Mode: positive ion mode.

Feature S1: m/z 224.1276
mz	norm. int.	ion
224.1277	999	C12H18NO3+ precursor
165.0544	175	C9H9O3+ (C3H9N lost)
184.8884	116
166.9569	47
121.0643	30	C8H9O+
93.0693	24	C7H9+
168.9314	6
164.1484	6
116.9834	5
Result: Best ion formula, uncertain: C12H18NO3+. This spectrum alone may not be enough to confirm it. Confidence 0.72. tR 1.5 min.

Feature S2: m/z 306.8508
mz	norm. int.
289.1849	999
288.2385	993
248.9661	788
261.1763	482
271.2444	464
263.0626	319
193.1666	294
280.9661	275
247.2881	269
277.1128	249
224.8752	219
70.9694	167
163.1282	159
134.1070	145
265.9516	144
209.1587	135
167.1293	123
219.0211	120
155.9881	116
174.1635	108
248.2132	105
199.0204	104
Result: Reads as inorganic or metal-containing ion. This scan alone may not settle the call. Confidence 0.78. tR 1.5 min.

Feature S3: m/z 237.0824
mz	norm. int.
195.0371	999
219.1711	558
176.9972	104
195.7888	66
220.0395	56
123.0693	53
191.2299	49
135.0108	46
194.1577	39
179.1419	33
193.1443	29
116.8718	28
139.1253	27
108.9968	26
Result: Reads as calcium adduct ion (CaC8H21O3S+). This scan alone may not settle the call. Confidence 0.91. tR 1.5 min.

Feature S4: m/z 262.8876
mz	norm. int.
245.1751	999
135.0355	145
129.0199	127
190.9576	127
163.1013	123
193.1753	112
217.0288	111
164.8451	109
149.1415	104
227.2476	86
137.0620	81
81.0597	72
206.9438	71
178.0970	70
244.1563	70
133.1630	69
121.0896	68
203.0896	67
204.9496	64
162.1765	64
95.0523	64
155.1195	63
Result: Reads as inorganic or metal-containing ion. This scan alone may not settle the call. Confidence 0.77. tR 1.6 min.

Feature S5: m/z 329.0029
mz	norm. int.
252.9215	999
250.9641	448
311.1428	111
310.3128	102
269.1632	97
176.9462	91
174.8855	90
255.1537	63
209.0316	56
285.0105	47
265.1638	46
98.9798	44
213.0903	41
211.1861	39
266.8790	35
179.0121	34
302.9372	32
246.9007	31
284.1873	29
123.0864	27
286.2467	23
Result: Reads as inorganic or metal-containing ion. This scan alone may not settle the call. Confidence 0.67. tR 1.6 min.

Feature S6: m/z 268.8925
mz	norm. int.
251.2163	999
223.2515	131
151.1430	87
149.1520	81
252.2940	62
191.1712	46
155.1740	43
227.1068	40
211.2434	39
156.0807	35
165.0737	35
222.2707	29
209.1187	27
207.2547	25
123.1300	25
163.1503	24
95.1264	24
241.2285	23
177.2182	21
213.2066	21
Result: Reads as inorganic or metal-containing ion. This scan alone may not settle the call. Confidence 0.78. tR 1.7 min.

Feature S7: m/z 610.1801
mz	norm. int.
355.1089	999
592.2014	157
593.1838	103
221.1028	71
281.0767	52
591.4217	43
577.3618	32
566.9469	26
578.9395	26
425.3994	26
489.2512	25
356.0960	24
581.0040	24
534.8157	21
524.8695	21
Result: Reads as siloxane background ion. This scan alone may not settle the call. Confidence 0.93. tR 1.7 min.

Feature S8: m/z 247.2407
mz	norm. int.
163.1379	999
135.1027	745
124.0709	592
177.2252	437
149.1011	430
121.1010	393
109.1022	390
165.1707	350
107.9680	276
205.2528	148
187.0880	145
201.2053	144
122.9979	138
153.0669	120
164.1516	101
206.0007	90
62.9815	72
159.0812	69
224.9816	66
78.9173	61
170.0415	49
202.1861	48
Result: Best ion formula, uncertain: C18H31+. Another ion of the same compound would help confirm this. Some main peaks are unassigned, so the spectrum may be mixed. tR 1.9 min.

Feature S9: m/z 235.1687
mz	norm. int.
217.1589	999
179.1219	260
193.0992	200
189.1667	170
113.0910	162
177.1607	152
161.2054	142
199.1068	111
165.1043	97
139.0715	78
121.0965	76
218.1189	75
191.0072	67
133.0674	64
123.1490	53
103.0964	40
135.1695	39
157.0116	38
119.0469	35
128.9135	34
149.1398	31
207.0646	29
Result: Neutral losses: H2O to 217.1589. Formula candidates: C15H23O2+ 0.47. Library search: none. tR 1.9 min.

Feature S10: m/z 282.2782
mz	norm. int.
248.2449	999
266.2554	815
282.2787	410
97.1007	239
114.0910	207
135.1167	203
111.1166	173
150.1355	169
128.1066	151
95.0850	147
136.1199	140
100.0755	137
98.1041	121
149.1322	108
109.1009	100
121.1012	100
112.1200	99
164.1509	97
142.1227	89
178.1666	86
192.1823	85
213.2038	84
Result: Ion formula C18H36NO+; adduct and structure open. Some main peaks are unassigned, so the spectrum may be mixed. tR 2.1 min.

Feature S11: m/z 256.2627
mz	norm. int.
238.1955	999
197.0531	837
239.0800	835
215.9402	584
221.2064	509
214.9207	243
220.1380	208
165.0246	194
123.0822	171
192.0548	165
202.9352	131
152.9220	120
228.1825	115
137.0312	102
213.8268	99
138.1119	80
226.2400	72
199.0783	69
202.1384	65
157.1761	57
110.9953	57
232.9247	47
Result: Best ion formula, uncertain: C16H34NO+. This scan alone may not settle the call. Some main peaks are unassigned, so the spectrum may be mixed. tR 2.2 min.

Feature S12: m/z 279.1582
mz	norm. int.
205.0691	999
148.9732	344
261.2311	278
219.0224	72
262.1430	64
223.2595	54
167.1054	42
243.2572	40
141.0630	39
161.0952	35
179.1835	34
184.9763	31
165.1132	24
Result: Best ion formula, uncertain: C16H23O4+. This scan alone may not settle the call. Some main peaks are unassigned, so the spectrum may be mixed. tR 2.2 min.

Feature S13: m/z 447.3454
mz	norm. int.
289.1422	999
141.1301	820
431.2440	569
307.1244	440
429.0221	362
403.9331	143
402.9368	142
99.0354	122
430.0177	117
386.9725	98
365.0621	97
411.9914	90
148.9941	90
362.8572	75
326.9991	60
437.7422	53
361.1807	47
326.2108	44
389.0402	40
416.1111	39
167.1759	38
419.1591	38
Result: Best ion formula, uncertain: C28H47O4+. This scan alone may not settle the call. Some main peaks are unassigned, so the spectrum may be mixed. tR 2.3 min.

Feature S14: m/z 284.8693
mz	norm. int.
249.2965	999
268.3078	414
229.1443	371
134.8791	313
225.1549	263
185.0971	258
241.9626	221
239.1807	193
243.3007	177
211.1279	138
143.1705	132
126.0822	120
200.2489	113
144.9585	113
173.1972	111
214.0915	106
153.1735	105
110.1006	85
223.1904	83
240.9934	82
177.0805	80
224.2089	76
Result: Reads as inorganic or metal-containing ion. This scan alone may not settle the call. Confidence 0.78. tR 2.3 min.

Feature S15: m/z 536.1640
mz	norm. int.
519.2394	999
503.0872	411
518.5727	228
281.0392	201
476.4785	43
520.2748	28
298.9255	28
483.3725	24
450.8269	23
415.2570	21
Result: Reads as siloxane background ion. This scan alone may not settle the call. Confidence 0.93. tR 2.4 min.

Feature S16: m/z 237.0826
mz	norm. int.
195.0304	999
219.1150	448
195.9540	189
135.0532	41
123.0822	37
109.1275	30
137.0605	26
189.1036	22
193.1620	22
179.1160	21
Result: Reads as calcium adduct ion (CaC8H21O3S+). This scan alone may not settle the call. Confidence 0.91. tR 2.6 min.

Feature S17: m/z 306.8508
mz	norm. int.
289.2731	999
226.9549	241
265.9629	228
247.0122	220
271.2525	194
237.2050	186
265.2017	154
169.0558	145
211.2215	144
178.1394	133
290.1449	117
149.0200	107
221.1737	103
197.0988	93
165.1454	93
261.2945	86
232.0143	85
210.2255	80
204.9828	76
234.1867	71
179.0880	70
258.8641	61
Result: Reads as inorganic or metal-containing ion. This scan alone may not settle the call. Confidence 0.62. tR 2.6 min.

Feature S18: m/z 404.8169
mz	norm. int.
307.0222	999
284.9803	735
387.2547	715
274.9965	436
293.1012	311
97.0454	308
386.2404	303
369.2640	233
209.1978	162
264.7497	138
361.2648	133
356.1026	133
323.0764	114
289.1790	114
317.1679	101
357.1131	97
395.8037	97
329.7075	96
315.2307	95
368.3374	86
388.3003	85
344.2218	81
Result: Reads as inorganic or metal-containing ion. This scan alone may not settle the call. Confidence 0.78. tR 2.6 min.

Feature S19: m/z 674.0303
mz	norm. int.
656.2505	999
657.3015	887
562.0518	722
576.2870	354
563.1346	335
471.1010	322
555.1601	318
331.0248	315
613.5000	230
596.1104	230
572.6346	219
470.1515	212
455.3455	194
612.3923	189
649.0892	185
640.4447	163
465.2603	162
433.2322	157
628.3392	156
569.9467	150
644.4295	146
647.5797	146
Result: Reads as inorganic or metal-containing ion. This scan alone may not settle the call. Confidence 0.76. tR 2.6 min.

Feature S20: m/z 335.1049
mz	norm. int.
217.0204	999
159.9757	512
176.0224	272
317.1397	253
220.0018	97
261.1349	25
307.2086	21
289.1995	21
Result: Best ion formula, uncertain: C16H19N2O4S+. This scan alone may not settle the call. tR 2.7 min.

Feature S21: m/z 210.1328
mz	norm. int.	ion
210.1331	999	C8H20NO5+ precursor
106.0858	101	C4H12NO2+
118.0859	62	C5H12NO2+ (C3H8O3 lost)
192.1227	40	C8H18NO4+ (H2O lost)
192.1014	24
106.0647	15	C7H8N+
164.0523	9
144.1018	8	C7H14NO2+ (CH6O3 lost)
174.1122	6	C8H16NO3+ (2 H2O lost)
Result: Tentatively bis-tris, OCCN(CCO)C(CO)(CO)CO or a related isomer (C8H19NO5, [M+H]+). Class: Organonitrogen compounds. Confidence 0.63. tR 2.8 min.
Structure candidates for C8H19NO5 [M+H]+, most likely first: bis-tris, OCCN(CCO)C(CO)(CO)CO (0.32); not listed (0.68)

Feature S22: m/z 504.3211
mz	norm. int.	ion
375.1714	999	C21H28O4P+
431.2335	715	C25H36O4P+ (C4H11N lost)
487.2964	213	C29H44O4P+ (NH3 lost)
319.1087	65	C17H20O4P+
Result: Best ion formula, uncertain: C29H47NO4P+. Confidence 0.59. tR 2.8 min.
Structure candidates for C29H43O4P [M+NH4]+, most likely first: CC(C)(C)c1cc2c(c(C(C)(C)C)c1)OP(=O)(O)Oc1c(cc(C(C)(C)C)cc1C(C)(C)C)C2 (0.47); not listed (0.53)

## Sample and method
Organism or sample type: Homo sapiens
Mass spectrometer: LTQ Orbitrap Velos
Run details: treatment: mock infection; method: lipidomics, positive mode; material: Calu-3 2B4 cells; time: 24 hours
Dataset: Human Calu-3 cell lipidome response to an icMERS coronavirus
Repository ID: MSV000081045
